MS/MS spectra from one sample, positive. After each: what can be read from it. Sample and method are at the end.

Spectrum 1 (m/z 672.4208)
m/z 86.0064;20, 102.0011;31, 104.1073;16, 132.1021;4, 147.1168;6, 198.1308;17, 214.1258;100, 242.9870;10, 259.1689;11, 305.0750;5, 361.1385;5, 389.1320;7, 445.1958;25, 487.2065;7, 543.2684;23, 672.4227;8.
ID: Fragments with one fitting formula: 147.1168 C11H15+, 104.1073 C5H14NO+. Possible markers: 104.1073 (choline). RT = 13.0 min

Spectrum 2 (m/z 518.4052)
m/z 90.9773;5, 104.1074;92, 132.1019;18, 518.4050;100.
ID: [M+H]+ of C28H55NO7; a weak lead is LDGCC 18:0, CCCCCCCCCCCCCCCCCC(=O)OCC(O)COC(OCC[N+](C)(C)C)C(=O)[O-] or something close to it. RT = 13.0 min.
Peak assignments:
m/z 104.1074 C5H14NO+
m/z 132.1019 C6H14NO2+
m/z 518.4050 precursor
Chance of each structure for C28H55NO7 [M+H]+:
LDGCC 18:0, CCCCCCCCCCCCCCCCCC(=O)OCC(O)COC(OCC[N+](C)(C)C)C(=O)[O-], p=46%
other, p=54%

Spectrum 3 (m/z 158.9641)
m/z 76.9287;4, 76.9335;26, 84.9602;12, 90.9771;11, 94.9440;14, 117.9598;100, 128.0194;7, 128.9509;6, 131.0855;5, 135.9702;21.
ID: Reads as inorganic or metal-containing ion. RT = 13.1 min

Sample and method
Source given for the study: environmental samples
Acquired on: Q Exactive
Preparation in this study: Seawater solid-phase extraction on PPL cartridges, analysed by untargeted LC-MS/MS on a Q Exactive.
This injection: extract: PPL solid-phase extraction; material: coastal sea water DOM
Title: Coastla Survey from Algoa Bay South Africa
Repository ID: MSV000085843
